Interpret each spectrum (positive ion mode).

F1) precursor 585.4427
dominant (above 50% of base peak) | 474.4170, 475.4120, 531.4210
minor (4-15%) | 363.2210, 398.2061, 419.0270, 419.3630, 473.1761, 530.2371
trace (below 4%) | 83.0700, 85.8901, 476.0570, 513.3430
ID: Ion formula probably C37H62O3P+. A better scan would help confirm this. Observed at 1549 s.

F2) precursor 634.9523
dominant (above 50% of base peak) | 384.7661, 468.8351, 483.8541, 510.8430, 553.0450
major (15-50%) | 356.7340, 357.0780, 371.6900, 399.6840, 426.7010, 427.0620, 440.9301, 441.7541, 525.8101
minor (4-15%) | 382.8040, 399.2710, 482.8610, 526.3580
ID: Likely inorganic or metal-containing ion. Estimated probability 0.65. Observed at 1552 s.

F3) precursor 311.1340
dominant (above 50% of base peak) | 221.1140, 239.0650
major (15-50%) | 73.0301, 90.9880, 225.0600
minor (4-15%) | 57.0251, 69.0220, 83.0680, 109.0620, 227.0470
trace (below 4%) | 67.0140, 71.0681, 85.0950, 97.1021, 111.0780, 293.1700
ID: Likely siloxane background ion. A better scan would help confirm this. Estimated probability 0.93. Observed at 1554 s.

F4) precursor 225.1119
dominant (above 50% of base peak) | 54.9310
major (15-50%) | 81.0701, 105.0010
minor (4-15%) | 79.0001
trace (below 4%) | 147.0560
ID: Composition C12H17O4+; not identified further. A better scan would help confirm this. Much of the strong signal is not assigned to this ion. Observed at 1556 s.

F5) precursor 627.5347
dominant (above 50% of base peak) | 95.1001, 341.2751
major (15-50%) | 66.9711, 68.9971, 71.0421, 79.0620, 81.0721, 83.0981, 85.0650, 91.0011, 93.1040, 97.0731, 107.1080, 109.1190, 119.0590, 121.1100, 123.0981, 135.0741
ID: Ion formula probably C41H71O4+. Much of the strong signal is not assigned to this ion. Observed at 1554 s.

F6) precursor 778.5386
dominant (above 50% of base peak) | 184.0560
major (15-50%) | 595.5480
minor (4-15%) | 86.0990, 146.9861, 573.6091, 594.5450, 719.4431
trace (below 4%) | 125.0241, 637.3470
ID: Ion formula probably C42H78NNaO8P+. This ion alone may not settle the call. Observed at 1556 s.

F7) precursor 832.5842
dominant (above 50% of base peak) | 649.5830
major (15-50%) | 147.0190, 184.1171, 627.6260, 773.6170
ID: Ion formula probably C46H84NNaO8P+. A better scan would help confirm this. Observed at 1553 s.

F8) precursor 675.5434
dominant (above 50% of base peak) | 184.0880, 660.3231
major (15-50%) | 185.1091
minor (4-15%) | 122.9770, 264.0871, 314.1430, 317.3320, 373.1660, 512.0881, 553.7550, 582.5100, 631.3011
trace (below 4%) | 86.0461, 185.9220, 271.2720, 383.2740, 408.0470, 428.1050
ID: Tentatively the lipid SM 32:1;O2 (C37H75N2O6P, [M+H]+). Estimated probability 0.57. Observed at 1554 s.

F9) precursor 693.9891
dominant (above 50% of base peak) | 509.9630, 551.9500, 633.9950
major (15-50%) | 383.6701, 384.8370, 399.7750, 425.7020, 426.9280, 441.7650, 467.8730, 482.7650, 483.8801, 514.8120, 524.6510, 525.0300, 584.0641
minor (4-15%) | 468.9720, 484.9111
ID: Likely inorganic or metal-containing ion. Estimated probability 0.65. Observed at 1552 s.

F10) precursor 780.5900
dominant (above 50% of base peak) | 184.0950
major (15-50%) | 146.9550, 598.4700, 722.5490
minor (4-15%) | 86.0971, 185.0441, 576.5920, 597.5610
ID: Ion formula probably C45H83NO7P+. Observed at 1552 s.

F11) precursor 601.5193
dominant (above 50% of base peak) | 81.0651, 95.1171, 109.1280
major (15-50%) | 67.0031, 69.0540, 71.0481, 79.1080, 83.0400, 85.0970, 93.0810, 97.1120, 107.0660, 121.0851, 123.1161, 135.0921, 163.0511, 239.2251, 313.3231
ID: No confident match or formula. Observed at 1553 s.

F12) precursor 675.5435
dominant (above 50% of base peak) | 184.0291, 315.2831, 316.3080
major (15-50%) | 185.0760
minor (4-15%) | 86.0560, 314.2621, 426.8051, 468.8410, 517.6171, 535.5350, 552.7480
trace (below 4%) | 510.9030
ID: Composition C37H76N2O6P+; not identified further. A better scan would help confirm this. Observed at 1549 s.

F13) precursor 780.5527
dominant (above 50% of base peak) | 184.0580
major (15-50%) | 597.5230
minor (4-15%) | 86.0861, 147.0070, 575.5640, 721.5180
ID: Ion formula probably C44H79NO8P+. Observed at 1554 s.

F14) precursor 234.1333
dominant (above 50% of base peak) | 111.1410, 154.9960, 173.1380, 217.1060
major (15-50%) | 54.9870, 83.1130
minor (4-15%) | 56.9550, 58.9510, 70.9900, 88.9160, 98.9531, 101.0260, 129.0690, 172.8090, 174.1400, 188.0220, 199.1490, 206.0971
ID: Losses from the precursor: NH3 to 217.1060. Observed at 1553 s.

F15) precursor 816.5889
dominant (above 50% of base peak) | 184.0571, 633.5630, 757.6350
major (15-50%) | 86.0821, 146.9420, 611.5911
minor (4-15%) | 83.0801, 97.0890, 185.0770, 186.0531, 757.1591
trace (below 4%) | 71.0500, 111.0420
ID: Composition C46H84NNaO7P+; not identified further. A better scan would help confirm this. Observed at 1551 s.

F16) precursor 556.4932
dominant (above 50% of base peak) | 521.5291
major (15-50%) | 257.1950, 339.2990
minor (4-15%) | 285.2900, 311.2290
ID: Composition C33H66NO5+; not identified further. A better scan would help confirm this. Much of the strong signal is not assigned to this ion. Observed at 1555 s.

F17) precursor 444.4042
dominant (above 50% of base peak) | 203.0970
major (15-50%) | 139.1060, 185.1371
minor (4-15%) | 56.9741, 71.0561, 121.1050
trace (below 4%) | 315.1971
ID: Composition C26H54NO4+; not identified further. A better scan would help confirm this. Much of the strong signal is not assigned to this ion. Observed at 1554 s.

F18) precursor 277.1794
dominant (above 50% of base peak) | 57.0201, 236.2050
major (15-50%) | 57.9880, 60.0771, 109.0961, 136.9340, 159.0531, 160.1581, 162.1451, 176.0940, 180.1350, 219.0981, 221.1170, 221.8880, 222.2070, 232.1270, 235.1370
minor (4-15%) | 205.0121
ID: Losses from the precursor: C4H8 to 221.1170. Observed at 1554 s.

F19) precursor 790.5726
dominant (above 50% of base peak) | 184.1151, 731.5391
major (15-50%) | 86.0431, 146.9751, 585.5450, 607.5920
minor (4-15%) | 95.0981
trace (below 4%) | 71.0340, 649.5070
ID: Ion formula probably C44H82NNaO7P+. A better scan would help confirm this. Observed at 1551 s.

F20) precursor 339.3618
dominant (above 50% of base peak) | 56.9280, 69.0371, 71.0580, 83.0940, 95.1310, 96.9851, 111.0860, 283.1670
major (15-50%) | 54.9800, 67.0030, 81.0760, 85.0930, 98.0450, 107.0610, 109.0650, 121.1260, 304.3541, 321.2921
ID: Unknown. Observed at 1549 s.

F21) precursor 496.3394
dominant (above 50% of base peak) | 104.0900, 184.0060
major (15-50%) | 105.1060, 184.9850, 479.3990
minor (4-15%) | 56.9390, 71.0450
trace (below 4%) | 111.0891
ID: Ion formula probably C24H51NO7P+. Observed at 1550 s.

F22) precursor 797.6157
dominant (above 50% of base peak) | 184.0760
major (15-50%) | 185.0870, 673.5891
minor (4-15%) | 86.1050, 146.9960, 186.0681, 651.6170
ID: Ion formula probably C45H86N2O7P+. Observed at 1552 s.
Assigned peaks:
- m/z 184.0760 C12H10NO+
- m/z 673.5891 C40H82O5P+

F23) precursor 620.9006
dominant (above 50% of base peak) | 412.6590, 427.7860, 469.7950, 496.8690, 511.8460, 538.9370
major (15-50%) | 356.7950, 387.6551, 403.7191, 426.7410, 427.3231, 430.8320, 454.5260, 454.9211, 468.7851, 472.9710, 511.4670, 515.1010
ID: Likely inorganic or metal-containing ion. Estimated probability 0.65. Observed at 1551 s.

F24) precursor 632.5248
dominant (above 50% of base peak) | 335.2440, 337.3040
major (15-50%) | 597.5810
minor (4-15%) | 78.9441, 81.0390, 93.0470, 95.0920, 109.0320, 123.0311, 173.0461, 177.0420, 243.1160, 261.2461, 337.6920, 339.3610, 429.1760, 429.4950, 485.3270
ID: Ion formula probably C39H70NO5+. A better scan would help confirm this. Much of the strong signal is not assigned to this ion. Observed at 1551 s.

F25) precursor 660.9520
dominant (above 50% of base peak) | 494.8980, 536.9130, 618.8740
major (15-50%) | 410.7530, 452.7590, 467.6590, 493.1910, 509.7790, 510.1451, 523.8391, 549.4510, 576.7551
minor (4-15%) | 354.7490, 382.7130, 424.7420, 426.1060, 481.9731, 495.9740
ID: Likely inorganic or metal-containing ion. Estimated probability 0.65. Observed at 1556 s.

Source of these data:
Species: Homo sapiens
Instrument: Orbitrap Eclipse
Preparation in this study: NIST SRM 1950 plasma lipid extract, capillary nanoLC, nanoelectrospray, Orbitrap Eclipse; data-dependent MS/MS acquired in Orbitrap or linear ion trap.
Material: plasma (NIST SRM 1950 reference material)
Method: MS/MS in quadrupole linear ion trap
Dataset: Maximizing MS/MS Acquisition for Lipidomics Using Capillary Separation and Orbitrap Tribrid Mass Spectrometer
Tags: lipidomics, nanoLC, tribrid instrument
